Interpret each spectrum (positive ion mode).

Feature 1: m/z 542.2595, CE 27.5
m/z 85.0290 (237) C4H5O2+
m/z 97.0289 (82) C5H5O2+
m/z 109.1013 (97) C8H13+
m/z 122.0362 (65)
m/z 131.0491 (87) C9H7O+
m/z 133.0648 (173) C9H9O+
m/z 137.0596 (999) C8H9O2+
m/z 137.0958 (137) C9H13O+
m/z 145.0496 (66) C6H9O4+
m/z 163.0750 (282) C10H11O2+
m/z 165.0910 (79) C10H13O2+
m/z 201.1119 (219) C10H17O4+
m/z 295.1326 (137) C19H19O3+
m/z 327.1589 (188)
Assignment: [M+NH4]+ of C26H36O11; a weak lead is Secoisolariciresinol monoglucoside, COc1cc(CC(CO)C(COC2OC(CO)C(O)C(O)C2O)Cc2ccc(O)c(OC)c2)ccc1O or something close to it. Class: Lignan glycosides. Estimated probability 0.51.
Candidates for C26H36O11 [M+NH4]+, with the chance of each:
  Secoisolariciresinol monoglucoside, COc1cc(CC(CO)C(COC2OC(CO)C(O)C(O)C2O)Cc2ccc(O)c(OC)c2)ccc1O: 21%
  COc1cc(CC(CO)C(CO)Cc2ccc(OC3OC(CO)C(O)C(O)C3O)c(OC)c2)ccc1O: 3%
  none of these: 76%

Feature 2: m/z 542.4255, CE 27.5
m/z 57.0706 (334) C4H9+
m/z 71.0862 (275) C5H11+
m/z 73.0654 (83) C4H9O+
m/z 85.1017 (217) C6H13+
m/z 87.0445 (54) C4H7O2+
m/z 87.0810 (42) C5H11O+
m/z 89.0601 (999) C4H9O2+
m/z 117.0910 (65) C6H13O2+
m/z 133.0858 (482) C6H13O3+
m/z 177.1118 (191) C8H17O4+
m/z 199.2050 (44) C13H27O+
m/z 243.2314 (86) C15H31O2+
m/z 371.2263 (58) C16H35O9+
m/z 525.4000 (70) C27H57O9+ (loss of NH3)
Assignment: [M+NH4]+ of C27H56O9; a weak lead is CCCCCCCCCCCOCCOCCOCCOCCOCCOCCOCCOCCO or something close to it. Estimated probability 0.60.
Candidates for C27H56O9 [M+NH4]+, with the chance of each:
  CCCCCCCCCCCOCCOCCOCCOCCOCCOCCOCCOCCO: 60%
  none of these: 40%

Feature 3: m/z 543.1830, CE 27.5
m/z 381.1302 (999) C20H22NaO6+
m/z 382.1341 (32)
m/z 543.1829 (445) C26H32NaO11+ (precursor)
Assignment: C26H32NaO11+; most likely C26H32O11 as [M+Na]+. No structure assigned. Estimated probability 0.79.
Candidates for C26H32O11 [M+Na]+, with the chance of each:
  Matairesinoside, COc1cc(CC2COC(=O)C2Cc2ccc(OC3OC(CO)C(O)C(O)C3O)c(OC)c2)ccc1O: 21%
  Styraxlignolide d, COc1cc(CC2C(=O)OCC2Cc2ccc(OC3OC(CO)C(O)C(O)C3O)c(OC)c2)ccc1O: 6%
  none of these: 73%

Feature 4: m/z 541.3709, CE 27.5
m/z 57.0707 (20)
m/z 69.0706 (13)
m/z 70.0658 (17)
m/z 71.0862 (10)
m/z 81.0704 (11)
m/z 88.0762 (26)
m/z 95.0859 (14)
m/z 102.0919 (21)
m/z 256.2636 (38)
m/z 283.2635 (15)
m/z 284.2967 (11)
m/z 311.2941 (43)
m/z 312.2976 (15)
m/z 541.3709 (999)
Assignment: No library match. Formula: undetermined. Small ions: 102.0919 C5H12NO+, 95.0859 C7H11+, 88.0762 C4H10NO+, 81.0704 C6H9+, 71.0862 C5H11+, 70.0658 C4H8N+, 69.0706 C5H9+, 57.0707 C4H9+.

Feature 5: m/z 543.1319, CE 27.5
m/z 67.9438 (7)
m/z 70.9339 (7)
m/z 94.8734 (8)
m/z 94.9301 (11)
m/z 212.8529 (7)
m/z 248.8965 (13)
m/z 277.3436 (8)
m/z 363.0685 (37) C15H16NaO9+
m/z 381.0789 (178) C15H18NaO10+
m/z 442.8533 (12)
m/z 495.9241 (9)
m/z 543.1314 (999) C21H28NaO15+ (precursor)
Assignment: Tentative composition C21H28NaO15+. Estimated probability 0.74.

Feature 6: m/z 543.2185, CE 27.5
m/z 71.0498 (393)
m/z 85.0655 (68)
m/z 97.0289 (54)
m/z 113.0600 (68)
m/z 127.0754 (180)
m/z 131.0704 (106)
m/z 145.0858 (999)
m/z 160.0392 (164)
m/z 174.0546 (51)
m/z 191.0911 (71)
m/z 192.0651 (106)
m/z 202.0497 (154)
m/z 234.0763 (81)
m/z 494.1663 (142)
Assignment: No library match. Formula candidates: C24H35N2O12+ (score 0.58, explains 100%). If C24H35N2O12+: main product ions: 494.1663 C23H28NO11+, 234.0763 C12H12NO4+, 202.0497 C11H8NO3+, 192.0651 C10H10NO3+, 191.0911 C8H15O5+, 174.0546 C10H8NO2+, 160.0392 C9H6NO2+, 145.0858 C7H13O3+, 131.0704 C6H11O3+, 127.0754 C7H11O2+, 113.0600 C6H9O2+, 97.0289 C5H5O2+, 85.0655 C5H9O+, 71.0498 C4H7O+.

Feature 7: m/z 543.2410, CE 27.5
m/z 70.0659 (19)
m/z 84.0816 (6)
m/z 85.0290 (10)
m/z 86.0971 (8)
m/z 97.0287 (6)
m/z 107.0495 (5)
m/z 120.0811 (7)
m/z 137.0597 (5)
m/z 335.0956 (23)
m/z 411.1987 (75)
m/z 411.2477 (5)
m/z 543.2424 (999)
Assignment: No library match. Formula: undetermined. Mass differences fit C5H8O4 to 411.1987. Small ions: 120.0811 C8H10N+, 107.0495 C7H7O+, 97.0287 C5H5O2+, 86.0971 C5H12N+, 85.0290 C4H5O2+, 84.0816 C5H10N+, 70.0659 C4H8N+.

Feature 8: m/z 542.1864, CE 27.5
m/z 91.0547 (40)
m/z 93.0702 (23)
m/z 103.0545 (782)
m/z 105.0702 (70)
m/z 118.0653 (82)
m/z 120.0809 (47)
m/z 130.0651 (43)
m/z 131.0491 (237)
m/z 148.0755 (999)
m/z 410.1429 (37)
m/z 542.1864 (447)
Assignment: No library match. Formula candidates: C24H32NO13+ (score 0.85, explains 95%). If C24H32NO13+: peaks explained: 131.0491 C9H7O+, 105.0702 C8H9+, 103.0545 C8H7+, 91.0547 C7H7+.

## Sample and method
Species named by the depositors: Clematis chinensis
Mass spectrometer: Q Exactive
Data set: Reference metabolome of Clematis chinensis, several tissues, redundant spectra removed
